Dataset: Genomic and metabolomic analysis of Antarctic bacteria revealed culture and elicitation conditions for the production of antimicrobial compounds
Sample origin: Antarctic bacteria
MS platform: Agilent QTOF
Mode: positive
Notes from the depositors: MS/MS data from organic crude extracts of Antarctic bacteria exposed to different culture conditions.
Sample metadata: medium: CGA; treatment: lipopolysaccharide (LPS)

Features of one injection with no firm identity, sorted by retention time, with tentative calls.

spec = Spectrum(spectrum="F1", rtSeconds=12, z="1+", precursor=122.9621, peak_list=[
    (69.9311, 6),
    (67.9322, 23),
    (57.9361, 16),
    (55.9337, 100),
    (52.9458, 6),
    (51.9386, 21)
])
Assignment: Likely inorganic or metal-containing ion.

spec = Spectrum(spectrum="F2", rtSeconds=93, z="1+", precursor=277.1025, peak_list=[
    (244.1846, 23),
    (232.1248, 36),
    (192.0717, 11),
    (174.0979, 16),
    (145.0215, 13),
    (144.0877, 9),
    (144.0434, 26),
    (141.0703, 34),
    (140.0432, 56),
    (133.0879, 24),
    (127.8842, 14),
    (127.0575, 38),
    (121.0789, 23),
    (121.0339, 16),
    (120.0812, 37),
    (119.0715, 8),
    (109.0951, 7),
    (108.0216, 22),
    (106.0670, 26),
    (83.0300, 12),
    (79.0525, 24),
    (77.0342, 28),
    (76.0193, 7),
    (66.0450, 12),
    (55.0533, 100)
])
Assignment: By mass alone: 120.0812 C8H10N+, 55.0533 C4H7+. Possible markers: 120.0812 (phenylalanine immonium). Formula: undetermined. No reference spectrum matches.

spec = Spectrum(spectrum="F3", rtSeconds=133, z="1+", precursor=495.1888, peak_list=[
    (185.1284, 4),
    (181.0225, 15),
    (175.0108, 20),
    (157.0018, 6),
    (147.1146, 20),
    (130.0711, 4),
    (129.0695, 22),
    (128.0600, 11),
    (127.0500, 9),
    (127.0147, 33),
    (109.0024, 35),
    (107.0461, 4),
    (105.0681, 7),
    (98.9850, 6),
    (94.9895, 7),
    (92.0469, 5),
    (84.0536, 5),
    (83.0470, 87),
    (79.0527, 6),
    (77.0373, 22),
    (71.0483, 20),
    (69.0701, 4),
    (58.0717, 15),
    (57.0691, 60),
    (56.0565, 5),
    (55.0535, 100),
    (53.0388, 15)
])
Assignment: By mass alone: 129.0695 C10H9+, 57.0691 C4H9+, 55.0535 C4H7+, 53.0388 C4H5+. Formula: undetermined. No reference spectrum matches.

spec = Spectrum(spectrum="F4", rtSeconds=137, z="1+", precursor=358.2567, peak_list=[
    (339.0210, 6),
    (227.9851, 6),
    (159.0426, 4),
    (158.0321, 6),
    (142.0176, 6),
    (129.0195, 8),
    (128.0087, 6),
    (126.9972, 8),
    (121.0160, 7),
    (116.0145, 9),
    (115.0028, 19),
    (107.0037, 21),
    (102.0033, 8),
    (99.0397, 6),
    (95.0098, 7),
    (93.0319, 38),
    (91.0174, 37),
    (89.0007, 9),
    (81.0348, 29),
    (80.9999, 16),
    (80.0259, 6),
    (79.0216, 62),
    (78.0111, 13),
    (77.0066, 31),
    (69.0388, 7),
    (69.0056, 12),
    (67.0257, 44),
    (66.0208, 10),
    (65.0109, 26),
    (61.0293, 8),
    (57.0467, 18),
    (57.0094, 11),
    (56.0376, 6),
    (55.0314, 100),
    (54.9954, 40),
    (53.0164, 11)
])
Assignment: By mass alone: 115.0028 C4H3O4+, 81.0348 C5H5O+, 61.0293 C2H5O2+. Formula: undetermined. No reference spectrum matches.

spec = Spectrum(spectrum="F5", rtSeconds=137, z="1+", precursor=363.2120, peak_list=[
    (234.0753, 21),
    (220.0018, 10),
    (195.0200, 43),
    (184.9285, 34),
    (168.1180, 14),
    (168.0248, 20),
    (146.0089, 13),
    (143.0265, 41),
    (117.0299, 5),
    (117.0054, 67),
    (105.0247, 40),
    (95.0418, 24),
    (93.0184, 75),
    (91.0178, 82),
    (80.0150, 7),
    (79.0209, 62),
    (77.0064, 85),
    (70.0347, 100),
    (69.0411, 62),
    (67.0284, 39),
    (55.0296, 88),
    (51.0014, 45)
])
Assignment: By mass alone: 67.0284 C3H3N2+, 55.0296 C2H3N2+. Formula: undetermined. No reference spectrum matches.

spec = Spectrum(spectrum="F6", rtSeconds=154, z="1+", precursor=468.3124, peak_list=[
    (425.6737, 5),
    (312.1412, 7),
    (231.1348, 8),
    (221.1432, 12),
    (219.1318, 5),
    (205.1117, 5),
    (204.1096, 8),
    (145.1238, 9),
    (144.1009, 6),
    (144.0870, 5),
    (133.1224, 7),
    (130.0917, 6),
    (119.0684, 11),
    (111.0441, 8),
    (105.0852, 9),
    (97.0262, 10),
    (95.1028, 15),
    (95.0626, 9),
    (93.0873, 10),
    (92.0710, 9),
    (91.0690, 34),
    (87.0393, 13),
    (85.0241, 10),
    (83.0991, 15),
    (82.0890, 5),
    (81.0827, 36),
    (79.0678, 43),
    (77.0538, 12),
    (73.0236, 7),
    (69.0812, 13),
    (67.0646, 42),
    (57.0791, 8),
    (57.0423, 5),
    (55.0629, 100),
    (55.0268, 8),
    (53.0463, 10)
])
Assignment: By mass alone: 133.1224 C7H17O2+, 119.0684 C5H11O3+. Formula: undetermined. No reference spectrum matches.

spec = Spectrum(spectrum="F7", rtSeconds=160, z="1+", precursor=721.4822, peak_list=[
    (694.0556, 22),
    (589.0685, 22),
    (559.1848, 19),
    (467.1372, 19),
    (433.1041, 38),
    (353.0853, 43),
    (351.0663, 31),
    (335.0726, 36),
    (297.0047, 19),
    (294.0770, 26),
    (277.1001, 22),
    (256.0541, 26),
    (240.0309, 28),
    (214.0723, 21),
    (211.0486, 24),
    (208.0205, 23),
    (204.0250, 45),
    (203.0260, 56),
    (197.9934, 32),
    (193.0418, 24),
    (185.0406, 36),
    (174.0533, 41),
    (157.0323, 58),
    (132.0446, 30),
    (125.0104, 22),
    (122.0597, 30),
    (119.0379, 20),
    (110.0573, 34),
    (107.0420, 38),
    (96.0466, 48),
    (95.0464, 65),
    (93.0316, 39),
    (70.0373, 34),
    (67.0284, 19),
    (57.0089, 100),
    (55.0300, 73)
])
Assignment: Best ion formula, uncertain: C39H71NaO8P+. This ion alone may not settle the call.

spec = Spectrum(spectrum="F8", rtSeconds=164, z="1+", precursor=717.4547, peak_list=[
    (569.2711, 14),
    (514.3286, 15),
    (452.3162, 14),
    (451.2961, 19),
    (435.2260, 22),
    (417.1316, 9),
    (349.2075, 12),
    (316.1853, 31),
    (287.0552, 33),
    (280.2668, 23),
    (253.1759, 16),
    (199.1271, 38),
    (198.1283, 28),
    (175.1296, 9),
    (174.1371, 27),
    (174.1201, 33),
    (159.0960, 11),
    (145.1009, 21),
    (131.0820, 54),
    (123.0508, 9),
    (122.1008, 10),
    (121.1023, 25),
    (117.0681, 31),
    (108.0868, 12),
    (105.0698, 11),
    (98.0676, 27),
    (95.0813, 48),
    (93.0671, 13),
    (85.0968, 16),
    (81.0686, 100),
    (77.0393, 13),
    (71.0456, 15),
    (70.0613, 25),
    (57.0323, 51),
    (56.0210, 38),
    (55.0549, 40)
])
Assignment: By mass alone: 145.1009 C11H13+, 121.1023 C9H13+, 105.0698 C8H9+, 57.0323 C3H5O+, 55.0549 C4H7+. Formula: undetermined. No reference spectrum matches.

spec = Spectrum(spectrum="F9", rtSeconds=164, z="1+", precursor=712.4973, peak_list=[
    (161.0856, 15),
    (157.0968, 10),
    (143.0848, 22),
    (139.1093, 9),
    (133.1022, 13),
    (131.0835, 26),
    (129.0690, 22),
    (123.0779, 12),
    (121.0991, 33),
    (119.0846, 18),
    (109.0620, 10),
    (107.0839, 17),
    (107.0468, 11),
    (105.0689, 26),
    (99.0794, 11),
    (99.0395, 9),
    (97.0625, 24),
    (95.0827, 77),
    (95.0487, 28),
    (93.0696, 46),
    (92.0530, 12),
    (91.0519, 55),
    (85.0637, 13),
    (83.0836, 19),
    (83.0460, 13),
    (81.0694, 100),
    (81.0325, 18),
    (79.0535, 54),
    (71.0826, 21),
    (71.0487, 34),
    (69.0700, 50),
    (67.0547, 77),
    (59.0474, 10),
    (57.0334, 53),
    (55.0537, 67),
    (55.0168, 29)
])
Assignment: By mass alone: 83.0836 C6H11+, 69.0700 C5H9+, 67.0547 C5H7+, 59.0474 C3H7O+, 57.0334 C3H5O+, 55.0537 C4H7+, 55.0168 C3H3O+. Formula: undetermined. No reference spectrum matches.

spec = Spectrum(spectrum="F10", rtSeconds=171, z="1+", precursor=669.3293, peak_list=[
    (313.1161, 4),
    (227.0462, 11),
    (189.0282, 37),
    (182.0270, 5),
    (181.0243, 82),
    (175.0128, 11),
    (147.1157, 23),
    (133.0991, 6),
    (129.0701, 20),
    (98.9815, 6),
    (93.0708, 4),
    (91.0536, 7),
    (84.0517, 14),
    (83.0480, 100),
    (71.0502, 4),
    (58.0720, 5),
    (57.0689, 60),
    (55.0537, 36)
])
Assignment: By mass alone: 129.0701 C10H9+, 57.0689 C4H9+, 55.0537 C4H7+. Formula: undetermined. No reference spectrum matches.

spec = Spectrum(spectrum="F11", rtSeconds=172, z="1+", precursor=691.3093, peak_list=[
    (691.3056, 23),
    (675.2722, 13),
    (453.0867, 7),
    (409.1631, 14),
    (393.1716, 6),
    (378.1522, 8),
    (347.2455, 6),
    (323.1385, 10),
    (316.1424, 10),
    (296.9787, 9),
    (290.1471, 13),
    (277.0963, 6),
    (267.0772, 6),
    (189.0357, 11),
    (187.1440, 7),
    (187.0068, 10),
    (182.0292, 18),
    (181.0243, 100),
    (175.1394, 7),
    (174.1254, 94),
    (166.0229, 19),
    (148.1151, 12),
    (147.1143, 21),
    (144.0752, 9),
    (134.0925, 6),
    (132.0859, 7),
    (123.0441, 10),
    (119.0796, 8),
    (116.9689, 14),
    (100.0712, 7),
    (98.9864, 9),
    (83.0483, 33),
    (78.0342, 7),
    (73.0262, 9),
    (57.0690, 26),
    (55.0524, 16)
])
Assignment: By mass alone: 166.0229 C6H4N3O3+, 119.0796 C4H11N2O2+, 78.0342 C5H4N+, 57.0690 C4H9+, 55.0524 C4H7+. Formula: undetermined. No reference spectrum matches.

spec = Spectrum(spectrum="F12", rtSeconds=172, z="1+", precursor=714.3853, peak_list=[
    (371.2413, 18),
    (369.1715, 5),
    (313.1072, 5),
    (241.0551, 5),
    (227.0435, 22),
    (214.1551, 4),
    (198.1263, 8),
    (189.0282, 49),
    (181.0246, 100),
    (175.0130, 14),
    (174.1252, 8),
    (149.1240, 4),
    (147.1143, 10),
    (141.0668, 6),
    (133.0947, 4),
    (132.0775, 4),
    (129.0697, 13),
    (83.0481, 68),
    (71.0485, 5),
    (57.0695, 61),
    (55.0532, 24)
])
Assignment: By mass alone: 129.0697 C10H9+, 57.0695 C4H9+, 55.0532 C4H7+. Formula: undetermined. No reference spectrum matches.

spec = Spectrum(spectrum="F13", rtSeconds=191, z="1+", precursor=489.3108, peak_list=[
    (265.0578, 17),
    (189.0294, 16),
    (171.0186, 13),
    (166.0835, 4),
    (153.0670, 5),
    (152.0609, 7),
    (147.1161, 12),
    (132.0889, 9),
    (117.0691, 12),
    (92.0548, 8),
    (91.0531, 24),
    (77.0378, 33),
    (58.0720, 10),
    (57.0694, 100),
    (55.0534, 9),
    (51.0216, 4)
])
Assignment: By mass alone: 57.0694 C4H9+, 55.0534 C4H7+. Formula: undetermined. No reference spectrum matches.
